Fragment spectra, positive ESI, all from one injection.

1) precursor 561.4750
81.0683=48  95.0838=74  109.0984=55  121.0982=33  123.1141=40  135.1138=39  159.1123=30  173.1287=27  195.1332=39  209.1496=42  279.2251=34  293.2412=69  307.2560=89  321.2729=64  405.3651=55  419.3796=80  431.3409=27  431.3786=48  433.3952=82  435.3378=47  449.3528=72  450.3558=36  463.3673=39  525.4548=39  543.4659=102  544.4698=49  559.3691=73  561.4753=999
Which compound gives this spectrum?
Neutral losses: H2O to 543.4659, 2 H2O to 525.4548. Observed at 6.8 min.

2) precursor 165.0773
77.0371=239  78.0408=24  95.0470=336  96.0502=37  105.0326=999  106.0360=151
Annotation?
Ranked ion formulas (unconfirmed): C7H9N4O+ 0.80. The first would be C7H8N4O as [M+H]+. Observed at 6.8 min.

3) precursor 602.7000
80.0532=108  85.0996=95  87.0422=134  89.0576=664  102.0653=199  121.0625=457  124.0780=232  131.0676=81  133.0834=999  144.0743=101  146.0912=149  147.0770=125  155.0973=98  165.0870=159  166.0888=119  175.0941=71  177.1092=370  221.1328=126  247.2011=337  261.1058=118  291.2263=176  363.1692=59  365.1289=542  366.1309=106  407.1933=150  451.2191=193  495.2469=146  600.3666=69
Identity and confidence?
Small ions: 146.0912 C5H12N3O2+, 85.0996 C6H13+. Observed at 6.9 min.

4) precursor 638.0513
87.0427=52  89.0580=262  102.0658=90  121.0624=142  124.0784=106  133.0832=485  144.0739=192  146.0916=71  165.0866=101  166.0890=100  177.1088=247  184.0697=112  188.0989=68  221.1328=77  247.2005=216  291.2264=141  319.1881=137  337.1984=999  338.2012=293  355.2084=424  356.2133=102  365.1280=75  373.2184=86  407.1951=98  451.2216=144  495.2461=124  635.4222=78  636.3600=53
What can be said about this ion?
Small ions: 89.0580 C4H9O2+, 87.0427 C4H7O2+. Possible markers: 89.0580 (polyethylene glycol unit). Observed at 6.9 min.

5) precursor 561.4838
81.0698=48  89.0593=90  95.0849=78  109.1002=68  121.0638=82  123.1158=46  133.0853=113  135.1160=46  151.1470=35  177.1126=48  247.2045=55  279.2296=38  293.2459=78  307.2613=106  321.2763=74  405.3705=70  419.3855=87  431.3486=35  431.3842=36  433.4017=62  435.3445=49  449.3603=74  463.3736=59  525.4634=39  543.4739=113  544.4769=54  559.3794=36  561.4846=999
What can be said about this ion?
The ion is C36H65O4+. This scan alone may not settle the call. Confidence 0.97. Observed at 6.9 min.
Assigned peaks: 561.4846 precursor; 543.4739 C36H63O3+ (H2O lost); 525.4634 C36H61O2+ (2 H2O lost); 449.3603 C28H49O4+; 435.3445 C27H47O4+; 433.4017 C29H53O2+; 431.3486 C28H47O3+; 419.3855 C28H51O2+; 405.3705 C27H49O2+; 321.2763 C21H37O2+; 307.2613 C20H35O2+; 293.2459 C19H33O2+; 279.2296 C18H31O2+; 247.2045 C17H27O+; 151.1470 C11H19+; 135.1160 C10H15+; 123.1158 C9H15+; 121.0638 C8H9O+; 109.1002 C8H13+; 95.0849 C7H11+; 81.0698 C6H9+

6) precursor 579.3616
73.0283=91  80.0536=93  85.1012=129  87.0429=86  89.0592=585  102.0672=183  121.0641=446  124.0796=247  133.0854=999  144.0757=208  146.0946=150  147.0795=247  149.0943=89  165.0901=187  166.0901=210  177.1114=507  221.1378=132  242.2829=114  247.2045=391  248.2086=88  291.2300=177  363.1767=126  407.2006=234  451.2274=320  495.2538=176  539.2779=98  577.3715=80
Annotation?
Small ions: 89.0592 C4H9O2+, 87.0429 C4H7O2+, 85.1012 C6H13+, 73.0283 C3H5O2+. Possible markers: 89.0592 (polyethylene glycol unit). Observed at 6.9 min.

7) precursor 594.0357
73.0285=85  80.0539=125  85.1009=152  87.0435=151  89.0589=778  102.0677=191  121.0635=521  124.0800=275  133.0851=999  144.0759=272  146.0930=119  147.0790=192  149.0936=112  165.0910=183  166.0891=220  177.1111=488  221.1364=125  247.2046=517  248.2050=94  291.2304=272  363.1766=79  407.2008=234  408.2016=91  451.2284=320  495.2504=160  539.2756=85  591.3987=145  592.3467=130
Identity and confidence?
Small ions: 89.0589 C4H9O2+, 87.0435 C4H7O2+, 85.1009 C6H13+, 73.0285 C3H5O2+. Possible markers: 89.0589 (polyethylene glycol unit). Observed at 6.9 min.

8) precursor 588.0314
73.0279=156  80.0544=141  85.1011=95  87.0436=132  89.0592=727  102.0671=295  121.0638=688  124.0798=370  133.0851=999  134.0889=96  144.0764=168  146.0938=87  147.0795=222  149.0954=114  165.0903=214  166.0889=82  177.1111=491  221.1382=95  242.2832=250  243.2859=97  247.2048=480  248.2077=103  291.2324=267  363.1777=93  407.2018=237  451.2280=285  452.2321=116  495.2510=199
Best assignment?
Small ions: 89.0592 C4H9O2+, 87.0436 C4H7O2+, 85.1011 C6H13+, 73.0279 C3H5O2+. Possible markers: 89.0592 (polyethylene glycol unit). Observed at 6.9 min.

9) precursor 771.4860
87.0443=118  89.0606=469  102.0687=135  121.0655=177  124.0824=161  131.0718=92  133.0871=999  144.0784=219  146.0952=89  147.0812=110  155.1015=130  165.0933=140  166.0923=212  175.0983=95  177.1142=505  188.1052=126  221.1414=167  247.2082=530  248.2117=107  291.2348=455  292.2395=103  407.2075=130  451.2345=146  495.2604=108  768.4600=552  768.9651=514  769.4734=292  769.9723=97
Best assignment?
Small ions: 89.0606 C4H9O2+, 87.0443 C4H7O2+. Possible markers: 89.0606 (polyethylene glycol unit). Observed at 6.9 min.

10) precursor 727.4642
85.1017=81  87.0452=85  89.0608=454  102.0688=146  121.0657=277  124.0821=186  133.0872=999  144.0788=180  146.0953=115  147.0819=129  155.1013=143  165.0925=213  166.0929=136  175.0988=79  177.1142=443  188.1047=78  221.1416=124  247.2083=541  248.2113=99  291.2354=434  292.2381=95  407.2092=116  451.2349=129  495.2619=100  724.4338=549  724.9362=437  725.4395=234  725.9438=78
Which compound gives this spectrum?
Small ions: 89.0608 C4H9O2+, 87.0452 C4H7O2+, 85.1017 C6H13+. Possible markers: 89.0608 (polyethylene glycol unit). Observed at 6.9 min.

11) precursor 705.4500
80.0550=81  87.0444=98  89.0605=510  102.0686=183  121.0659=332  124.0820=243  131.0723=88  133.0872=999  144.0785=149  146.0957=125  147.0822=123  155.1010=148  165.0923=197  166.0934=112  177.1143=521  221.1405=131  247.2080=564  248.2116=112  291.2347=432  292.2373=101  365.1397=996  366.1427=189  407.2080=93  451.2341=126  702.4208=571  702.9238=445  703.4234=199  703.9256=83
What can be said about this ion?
Small ions: 89.0605 C4H9O2+, 87.0444 C4H7O2+. Possible markers: 89.0605 (polyethylene glycol unit). Observed at 6.9 min.

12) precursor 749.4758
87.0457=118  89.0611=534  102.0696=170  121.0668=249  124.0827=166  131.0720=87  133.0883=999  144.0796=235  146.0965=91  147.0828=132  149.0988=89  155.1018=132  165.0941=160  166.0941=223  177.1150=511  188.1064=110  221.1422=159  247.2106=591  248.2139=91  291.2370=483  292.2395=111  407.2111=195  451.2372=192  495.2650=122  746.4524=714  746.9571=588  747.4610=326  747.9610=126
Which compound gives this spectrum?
Small ions: 89.0611 C4H9O2+, 87.0457 C4H7O2+. Possible markers: 89.0611 (polyethylene glycol unit). Observed at 7.0 min.

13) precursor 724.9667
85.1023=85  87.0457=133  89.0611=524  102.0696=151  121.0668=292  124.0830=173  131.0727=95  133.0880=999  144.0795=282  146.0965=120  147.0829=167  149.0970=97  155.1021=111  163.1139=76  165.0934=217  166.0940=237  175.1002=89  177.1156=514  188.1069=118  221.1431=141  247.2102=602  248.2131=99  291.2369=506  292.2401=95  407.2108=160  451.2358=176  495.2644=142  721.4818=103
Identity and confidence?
Small ions: 89.0611 C4H9O2+, 87.0457 C4H7O2+, 85.1023 C6H13+. Possible markers: 89.0611 (polyethylene glycol unit). Observed at 7.0 min.

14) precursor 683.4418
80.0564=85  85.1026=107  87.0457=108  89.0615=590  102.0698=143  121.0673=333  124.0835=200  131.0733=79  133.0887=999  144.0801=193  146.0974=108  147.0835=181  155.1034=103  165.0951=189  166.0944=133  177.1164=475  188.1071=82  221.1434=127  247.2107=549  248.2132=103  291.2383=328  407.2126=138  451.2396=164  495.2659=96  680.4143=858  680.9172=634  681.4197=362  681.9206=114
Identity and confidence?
Ion formula probably C35H64NaO11+. This scan alone may not settle the call. Observed at 7.0 min.

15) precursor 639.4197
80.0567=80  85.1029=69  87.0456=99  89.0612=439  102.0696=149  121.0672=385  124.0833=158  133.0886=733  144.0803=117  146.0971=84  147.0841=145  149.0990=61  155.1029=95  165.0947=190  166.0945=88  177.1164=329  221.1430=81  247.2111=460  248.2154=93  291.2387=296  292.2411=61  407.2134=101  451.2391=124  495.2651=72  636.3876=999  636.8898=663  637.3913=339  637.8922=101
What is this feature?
Small ions: 89.0612 C4H9O2+, 87.0456 C4H7O2+, 85.1029 C6H13+. Possible markers: 89.0612 (polyethylene glycol unit). Observed at 7.0 min.

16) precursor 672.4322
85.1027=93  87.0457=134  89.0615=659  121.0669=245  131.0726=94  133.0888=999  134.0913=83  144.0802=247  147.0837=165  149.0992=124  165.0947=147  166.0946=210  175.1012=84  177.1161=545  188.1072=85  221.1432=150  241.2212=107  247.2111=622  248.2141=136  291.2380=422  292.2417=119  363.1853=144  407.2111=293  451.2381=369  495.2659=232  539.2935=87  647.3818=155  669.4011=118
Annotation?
Small ions: 89.0615 C4H9O2+, 87.0457 C4H7O2+, 85.1027 C6H13+. Possible markers: 89.0615 (polyethylene glycol unit). Observed at 7.0 min.

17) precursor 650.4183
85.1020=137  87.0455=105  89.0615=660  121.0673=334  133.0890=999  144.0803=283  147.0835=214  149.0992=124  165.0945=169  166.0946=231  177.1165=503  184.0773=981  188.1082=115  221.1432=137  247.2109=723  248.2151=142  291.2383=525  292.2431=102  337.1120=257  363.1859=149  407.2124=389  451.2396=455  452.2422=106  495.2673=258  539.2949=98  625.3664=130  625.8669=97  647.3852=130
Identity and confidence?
Small ions: 89.0615 C4H9O2+, 87.0455 C4H7O2+, 85.1020 C6H13+. Possible markers: 89.0615 (polyethylene glycol unit). Observed at 7.0 min.

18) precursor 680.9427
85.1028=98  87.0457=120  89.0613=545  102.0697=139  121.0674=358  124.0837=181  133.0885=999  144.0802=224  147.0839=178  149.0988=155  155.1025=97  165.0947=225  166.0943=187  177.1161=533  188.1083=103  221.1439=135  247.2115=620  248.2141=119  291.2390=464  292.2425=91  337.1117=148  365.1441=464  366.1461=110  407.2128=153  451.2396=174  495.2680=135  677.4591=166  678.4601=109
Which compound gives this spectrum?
Small ions: 89.0613 C4H9O2+, 87.0457 C4H7O2+, 85.1028 C6H13+. Possible markers: 89.0613 (polyethylene glycol unit). Observed at 7.0 min.

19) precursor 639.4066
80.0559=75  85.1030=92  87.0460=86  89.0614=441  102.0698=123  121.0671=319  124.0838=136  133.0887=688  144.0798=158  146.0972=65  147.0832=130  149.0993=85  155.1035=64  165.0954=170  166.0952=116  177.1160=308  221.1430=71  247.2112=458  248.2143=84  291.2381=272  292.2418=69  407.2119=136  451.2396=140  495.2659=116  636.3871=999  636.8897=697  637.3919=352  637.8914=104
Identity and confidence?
Ion formula probably C33H60NaO10+. This scan alone may not settle the call. Observed at 7.0 min.

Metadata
Organism: Homo sapiens
Acquired on: maXis
Preparation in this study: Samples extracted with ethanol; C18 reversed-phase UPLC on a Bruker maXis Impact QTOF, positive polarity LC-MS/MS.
Clinical group: healthy late preterm infant
Material: oral cavity swab
Method: C18 RP-UPLC maXis Impact positive mode
